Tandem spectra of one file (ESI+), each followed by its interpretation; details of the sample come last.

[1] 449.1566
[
    82.0683  1
    203.0704  2 "C12H11O3+"
    217.0500  1 "C12H9O4+"
    217.0870  1
    247.0967  1
    349.1058  1 "C19H18NaO5+ (C5H8O2 lost)"
    375.1196  9 "C21H20NaO5+ (C3H6O2 lost)"
    377.1366  1 "C21H22NaO5+ (C3H4O2 lost)"
    388.0888  1
    389.1361  2 "C22H22NaO5+ (C2H4O2 lost)"
    393.1689  1
    403.1144  25 "C22H20NaO6+ (C2H6O lost)"
    405.1303  20 "C22H22NaO6+ (C2H4O lost)"
    406.1485  1
    417.1306  6 "C23H22NaO6+ (CH4O lost)"
    419.1460  4 "C23H24NaO6+ (CH2O lost)"
    421.1629  6 "C23H26NaO6+ (CO lost)"
    449.1564  100 "precursor"
]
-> Likely formula C24H26O7 ([M+Na]+, ion C24H26NaO7+). Estimated probability 0.77. Eluted at 6.3 min.

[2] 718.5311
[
    85.1018  15 "C6H13+"
    87.0446  13 "C4H7O2+"
    89.0601  100 "C4H9O2+"
    100.0041  3
    117.0913  7 "C6H13O2+"
    133.0859  36 "C6H13O3+"
    152.9406  3
    177.1119  8 "C8H17O4+"
]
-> Tentatively CCCCCCCCCCCOCCOCCOCCOCCOCCOCCOCCOCCOCCOCCOCCOCCO or a related isomer (C35H72O13, [M+NH4]+). Likely class: Organooxygen compounds. Estimated probability 0.66. Eluted at 6.5 min.
Ranked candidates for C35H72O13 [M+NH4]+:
- CCCCCCCCCCCOCCOCCOCCOCCOCCOCCOCCOCCOCCOCCOCCOCCO (66%)
- other (34%)

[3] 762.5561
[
    85.1017  20 "C6H13+"
    87.0446  16 "C4H7O2+"
    89.0602  100 "C4H9O2+"
    95.0119  5 "C5H3O2+"
    117.0914  9 "C6H13O2+"
    119.1117  5
    133.0860  44 "C6H13O3+"
    163.0045  5
    177.1122  9 "C8H17O4+"
    430.7971  6
]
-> Ion formula probably C37H80NO14+. Likely class: Organooxygen compounds. Estimated probability 0.60. Eluted at 6.4 min.
Ranked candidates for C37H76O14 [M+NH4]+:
- CCCCCCCCCCOCC(C)OCCOCCOCCOCCOCCOCCOCCOCCOCCOCCOCCOCCO (in silico) (12%)
- CCCCCCCCCCCOCCOCCOCCOCCOCCOCCOCCOCCOCCOCCOCCOCCOCCO (3%)
- other (85%)

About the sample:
Source: Stachytarpheta cayennensis
MS platform: Q Exactive
Preparation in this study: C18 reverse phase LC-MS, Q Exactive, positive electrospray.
Extract: methanol-water (4:1)
Material: plant
Method: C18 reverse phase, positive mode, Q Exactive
Latitude and longitude as deposited: 21.59 N, 157.96 W
Data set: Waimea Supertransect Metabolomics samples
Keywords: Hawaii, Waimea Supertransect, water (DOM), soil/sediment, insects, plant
